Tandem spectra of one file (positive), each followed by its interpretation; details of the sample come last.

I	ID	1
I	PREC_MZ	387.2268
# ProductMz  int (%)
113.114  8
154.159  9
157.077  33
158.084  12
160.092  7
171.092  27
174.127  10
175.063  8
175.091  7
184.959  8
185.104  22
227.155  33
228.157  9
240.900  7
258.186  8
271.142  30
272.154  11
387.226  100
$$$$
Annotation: Losses from the precursor: C5H7NO3 to 258.186. Low-mass fragments fit 154.159 C10H20N+. Retention 5.9 min.

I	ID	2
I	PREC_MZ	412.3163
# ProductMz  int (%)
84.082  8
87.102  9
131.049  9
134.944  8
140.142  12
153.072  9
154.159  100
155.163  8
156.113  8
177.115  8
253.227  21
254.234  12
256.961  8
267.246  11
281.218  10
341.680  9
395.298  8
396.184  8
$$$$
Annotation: Low-mass fragments fit 154.159 C10H20N+, 140.142 C9H18N+, 84.082 C5H10N+. Ranked ion formulas (unconfirmed): C22H42N3O4+ 0.11. Retention 6.5 min.

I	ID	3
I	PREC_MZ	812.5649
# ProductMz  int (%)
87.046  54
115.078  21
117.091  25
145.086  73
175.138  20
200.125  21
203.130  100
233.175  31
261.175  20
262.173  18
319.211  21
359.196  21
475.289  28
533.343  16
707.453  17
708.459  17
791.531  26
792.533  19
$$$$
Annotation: Low-mass fragments fit 115.078 C6H11O2+. Retention 9.5 min.

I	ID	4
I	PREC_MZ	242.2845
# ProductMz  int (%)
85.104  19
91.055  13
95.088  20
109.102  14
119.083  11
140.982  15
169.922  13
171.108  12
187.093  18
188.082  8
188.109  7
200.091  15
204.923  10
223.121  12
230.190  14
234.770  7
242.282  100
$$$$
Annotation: Tentative composition C16H36N+. A better scan would help confirm this. Some main peaks are unassigned, so the spectrum may be mixed. Retention 7.5 min.

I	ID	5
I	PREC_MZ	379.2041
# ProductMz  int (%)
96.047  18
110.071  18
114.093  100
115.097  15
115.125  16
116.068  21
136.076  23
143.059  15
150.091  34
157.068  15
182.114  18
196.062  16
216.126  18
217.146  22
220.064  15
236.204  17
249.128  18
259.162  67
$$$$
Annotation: Low-mass fragments fit 115.125 C6H15N2+, 96.047 C5H6NO+. Retention 3.3 min.

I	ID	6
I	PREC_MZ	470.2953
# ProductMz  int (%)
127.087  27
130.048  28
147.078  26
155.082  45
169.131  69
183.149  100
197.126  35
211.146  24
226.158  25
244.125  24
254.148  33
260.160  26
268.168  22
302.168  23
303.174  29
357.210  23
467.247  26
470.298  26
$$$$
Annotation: C22H40N5O6+; most likely C22H39N5O6 as [M+H]+. No structure assigned. A better scan would help confirm this. Retention 3.5 min.
Peak assignments: m/z 127.087 C6H11N2O+ | m/z 147.078 C5H11N2O3+ | m/z 155.082 C7H11N2O2+ | m/z 197.126 C5H17N4O4+ | m/z 211.146 C11H19N2O2+ | m/z 244.125 C5H18N5O6+ | m/z 254.148 C7H20N5O5+ | m/z 260.160 C11H22N3O4+ | m/z 268.168 C13H22N3O3+ | m/z 470.298 precursor

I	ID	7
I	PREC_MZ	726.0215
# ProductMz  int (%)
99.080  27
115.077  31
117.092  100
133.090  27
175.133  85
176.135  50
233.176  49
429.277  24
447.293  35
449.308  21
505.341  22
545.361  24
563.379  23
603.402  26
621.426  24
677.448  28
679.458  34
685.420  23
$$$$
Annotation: Low-mass fragments fit 115.077 C6H11O2+. Retention 9.0 min.

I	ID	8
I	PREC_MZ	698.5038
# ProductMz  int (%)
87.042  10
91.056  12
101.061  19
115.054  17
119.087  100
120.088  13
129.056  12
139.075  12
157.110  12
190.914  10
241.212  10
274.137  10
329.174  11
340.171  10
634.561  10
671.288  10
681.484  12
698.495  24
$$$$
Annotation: Losses from the precursor: NH3 to 681.484. Retention 9.8 min.

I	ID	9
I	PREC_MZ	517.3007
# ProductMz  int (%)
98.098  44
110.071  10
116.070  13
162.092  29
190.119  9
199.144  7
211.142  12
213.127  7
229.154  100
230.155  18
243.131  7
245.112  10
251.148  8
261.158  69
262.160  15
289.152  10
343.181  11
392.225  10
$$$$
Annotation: C27H41N4O6+; most likely C27H40N4O6 as [M+H]+. No structure assigned. Retention 5.2 min.
Peak assignments: m/z 98.098 C6H12N+ | m/z 110.071 C5H8N3+ | m/z 116.070 C5H10NO2+ | m/z 162.092 C10H12NO+ | m/z 190.119 C7H16N3O3+ | m/z 199.144 C10H19N2O2+ | m/z 211.142 C6H19N4O4+ | m/z 213.127 C15H17O+ | m/z 229.154 C11H21N2O3+ | m/z 230.155 C15H20NO+ | m/z 243.131 C6H19N4O6+ | m/z 245.112 C10H17N2O5+ | m/z 251.148 C11H23O6+ | m/z 289.152 C11H21N4O5+ | m/z 343.181 C18H23N4O3+ | m/z 392.225 C25H30NO3+

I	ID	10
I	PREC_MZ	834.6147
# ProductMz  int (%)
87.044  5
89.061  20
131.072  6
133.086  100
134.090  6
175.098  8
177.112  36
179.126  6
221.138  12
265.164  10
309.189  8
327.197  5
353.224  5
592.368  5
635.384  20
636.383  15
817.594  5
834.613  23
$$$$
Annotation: Low-mass fragments fit 89.061 C4H9O2+, 87.044 C4H7O2+. Retention 8.1 min.

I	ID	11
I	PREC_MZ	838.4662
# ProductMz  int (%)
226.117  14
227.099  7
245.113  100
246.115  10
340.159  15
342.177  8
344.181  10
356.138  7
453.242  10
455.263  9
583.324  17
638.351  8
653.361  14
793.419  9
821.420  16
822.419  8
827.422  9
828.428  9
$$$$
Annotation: Not annotated. Retention 5.6 min.

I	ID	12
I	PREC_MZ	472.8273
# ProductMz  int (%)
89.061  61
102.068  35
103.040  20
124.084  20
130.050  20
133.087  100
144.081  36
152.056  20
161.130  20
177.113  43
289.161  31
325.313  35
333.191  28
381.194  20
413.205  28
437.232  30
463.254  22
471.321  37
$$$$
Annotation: Low-mass fragments fit 89.061 C4H9O2+. Retention 8.1 min.

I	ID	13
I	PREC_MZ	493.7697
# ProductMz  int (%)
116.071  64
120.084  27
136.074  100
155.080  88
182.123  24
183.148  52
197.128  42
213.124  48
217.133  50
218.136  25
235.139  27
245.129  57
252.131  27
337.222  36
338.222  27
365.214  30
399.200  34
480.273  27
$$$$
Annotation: Low-mass fragments fit 116.071 C5H10NO2+. Retention 5.3 min.

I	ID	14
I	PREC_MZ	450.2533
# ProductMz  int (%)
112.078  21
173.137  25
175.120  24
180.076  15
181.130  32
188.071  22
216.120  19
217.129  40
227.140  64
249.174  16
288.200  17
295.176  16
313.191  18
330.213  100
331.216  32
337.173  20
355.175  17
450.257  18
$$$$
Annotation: Losses from the precursor: C6H10O5 to 288.200. Retention 0.9 min.

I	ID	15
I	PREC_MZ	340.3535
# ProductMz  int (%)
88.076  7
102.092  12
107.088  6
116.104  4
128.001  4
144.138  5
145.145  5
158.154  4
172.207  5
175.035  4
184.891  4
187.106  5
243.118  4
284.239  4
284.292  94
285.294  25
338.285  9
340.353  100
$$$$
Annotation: Losses from the precursor: C4H8 to 284.292. Low-mass fragments fit 88.076 C4H10NO+. Retention 9.1 min.

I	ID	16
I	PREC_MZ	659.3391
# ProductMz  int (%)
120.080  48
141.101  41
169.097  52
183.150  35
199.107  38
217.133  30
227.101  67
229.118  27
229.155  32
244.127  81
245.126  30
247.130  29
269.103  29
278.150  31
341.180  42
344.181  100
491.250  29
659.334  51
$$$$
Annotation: C32H47N6O9+; most likely C32H46N6O9 as [M+H]+. No structure assigned. Retention 4.6 min.
Ranked candidates for C32H46N6O9 [M+H]+: CC(N)C(=O)N1CCCC1C(=O)NC(Cc1ccccc1)C(=O)N1CCCC1C(=O)NC(CCC(=O)O)C(=O)NC(C(=O)O)C(C)C (in silico), p=13% | not listed, p=87%
Peak assignments: m/z 120.080 C8H10N+ | m/z 169.097 C8H13N2O2+ | m/z 183.150 C10H19N2O+ | m/z 229.155 C11H21N2O3+ | m/z 245.126 C9H17N4O4+ | m/z 278.150 C14H20N3O3+

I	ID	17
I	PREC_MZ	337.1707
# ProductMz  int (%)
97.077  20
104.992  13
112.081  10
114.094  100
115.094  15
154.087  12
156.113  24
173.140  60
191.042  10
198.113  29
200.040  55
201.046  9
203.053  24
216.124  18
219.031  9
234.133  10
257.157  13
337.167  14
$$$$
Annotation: No annotation. Retention 0.2 min.

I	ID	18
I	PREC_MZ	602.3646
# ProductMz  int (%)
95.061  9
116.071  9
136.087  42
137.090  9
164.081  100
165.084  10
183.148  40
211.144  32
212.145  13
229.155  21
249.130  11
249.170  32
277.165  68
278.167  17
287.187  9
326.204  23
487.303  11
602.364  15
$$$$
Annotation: Low-mass fragments fit 116.071 C5H10NO2+, 95.061 C5H7N2+. Retention 4.8 min.

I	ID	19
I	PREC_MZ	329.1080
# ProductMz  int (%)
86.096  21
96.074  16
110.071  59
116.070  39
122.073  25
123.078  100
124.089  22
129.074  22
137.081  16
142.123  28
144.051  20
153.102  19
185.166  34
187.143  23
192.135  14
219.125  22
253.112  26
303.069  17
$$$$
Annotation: Low-mass fragments fit 116.070 C5H10NO2+, 86.096 C5H12N+. Retention 2.0 min.

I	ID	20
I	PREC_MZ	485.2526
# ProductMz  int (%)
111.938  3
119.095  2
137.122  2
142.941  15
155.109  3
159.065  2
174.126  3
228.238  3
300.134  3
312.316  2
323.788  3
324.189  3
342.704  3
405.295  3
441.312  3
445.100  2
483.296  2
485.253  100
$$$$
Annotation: Low-mass fragments fit 155.109 C9H15O2+. Retention 8.9 min.

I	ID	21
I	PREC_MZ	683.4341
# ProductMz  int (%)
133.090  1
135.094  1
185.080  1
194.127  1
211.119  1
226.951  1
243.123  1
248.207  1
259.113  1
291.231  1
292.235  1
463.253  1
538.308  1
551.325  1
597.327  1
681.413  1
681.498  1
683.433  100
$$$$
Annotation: C35H64NaO11+; most likely C35H64O11 as [M+Na]+. No structure assigned. This ion alone may not settle the call. Retention 7.9 min.
Peak assignments: m/z 211.119 C8H19O6+ | m/z 551.325 C28H48NaO9+ | m/z 597.327 C29H50NaO11+ | m/z 683.433 precursor

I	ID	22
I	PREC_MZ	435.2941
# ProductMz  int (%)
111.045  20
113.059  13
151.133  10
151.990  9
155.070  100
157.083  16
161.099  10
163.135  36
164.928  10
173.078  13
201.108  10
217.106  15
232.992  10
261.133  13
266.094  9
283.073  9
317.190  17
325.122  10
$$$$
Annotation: [M+H]+ of C22H42O8; a weak lead is Bis[2-(2-butoxyethoxy)ethyl] hexandioate, CCCCOCCOCCOC(=O)CCCCC(=O)OCCOCCOCCCC or something close to it. Retention 7.6 min.
Ranked candidates for C22H42O8 [M+H]+: Bis[2-(2-butoxyethoxy)ethyl] hexandioate, CCCCOCCOCCOC(=O)CCCCC(=O)OCCOCCOCCCC, p=42% | bis[2-(4-ethoxybutoxy)ethyl] hexanedioate, CCOCCCCOCCOC(=O)CCCCC(=O)OCCOCCCCOCC, p=5% | CCCCCCCCCCCC(=O)OCC(O)C1OCC(OCCO)C1OCCO, p=4% | not listed, p=49%
Peak assignments: m/z 111.045 C6H7O2+ | m/z 113.059 C6H9O2+ | m/z 155.070 C8H11O3+ | m/z 217.106 C10H17O5+ | m/z 261.133 C12H21O6+

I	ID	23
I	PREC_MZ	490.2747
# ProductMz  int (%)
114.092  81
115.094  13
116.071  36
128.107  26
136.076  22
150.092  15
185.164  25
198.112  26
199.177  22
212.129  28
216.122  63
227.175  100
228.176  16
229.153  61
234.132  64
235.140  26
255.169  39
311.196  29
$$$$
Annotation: C22H40N3O9+; most likely C22H39N3O9 as [M+H]+. No structure assigned. Retention 4.5 min.
Ranked candidates for C22H39N3O9 [M+H]+: CC(C)CC(NC(=O)C(NCC(=O)C(O)C(O)C(O)CO)C(C)C)C(=O)N1CCCC1C(=O)O (in silico), p=7% | CCC(C)C(NC(=O)C(NCC(=O)C(O)C(O)C(O)CO)C(C)C)C(=O)N1CCCC1C(=O)O (in silico), p=4% | not listed, p=89%
Peak assignments: m/z 114.092 C6H12NO+ | m/z 116.071 C5H10NO2+ | m/z 128.107 C7H14NO+ | m/z 136.076 C8H10NO+ | m/z 150.092 C9H12NO+ | m/z 185.164 C10H21N2O+ | m/z 198.112 C10H16NO3+ | m/z 212.129 C11H18NO3+ | m/z 216.122 C10H18NO4+ | m/z 227.175 C12H23N2O2+ | m/z 229.153 C11H21N2O3+ | m/z 234.132 C10H20NO5+ | m/z 255.169 C13H23N2O3+ | m/z 311.196 C16H27N2O4+

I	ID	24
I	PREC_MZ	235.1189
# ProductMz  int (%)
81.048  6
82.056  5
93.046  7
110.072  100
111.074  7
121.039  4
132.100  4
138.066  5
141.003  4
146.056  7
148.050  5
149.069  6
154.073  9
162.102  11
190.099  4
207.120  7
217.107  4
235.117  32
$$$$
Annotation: Likely Cyclo(his-pro), O=C1C(Cc2cnc[nH]2)N=C(O)C2CCCN12 (C11H14N4O2, [M+H]+). Retention 0.4 min.
Ranked candidates for C11H14N4O2 [M+H]+: Cyclo(his-pro), O=C1C(Cc2cnc[nH]2)N=C(O)C2CCCN12, p=86% | not listed, p=14%
Peak assignments: m/z 93.046 C5H5N2+ | m/z 110.072 C5H8N3+ histidine immonium | m/z 138.066 C6H8N3O+ | m/z 148.050 C7H6N3O+ | m/z 162.102 C9H12N3+ | m/z 235.117 precursor

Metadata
Organism: Staphylococcus aureus
MS platform: maxis
Preparation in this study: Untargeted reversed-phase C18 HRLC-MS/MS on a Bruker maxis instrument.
Medium: RPMI
Dataset: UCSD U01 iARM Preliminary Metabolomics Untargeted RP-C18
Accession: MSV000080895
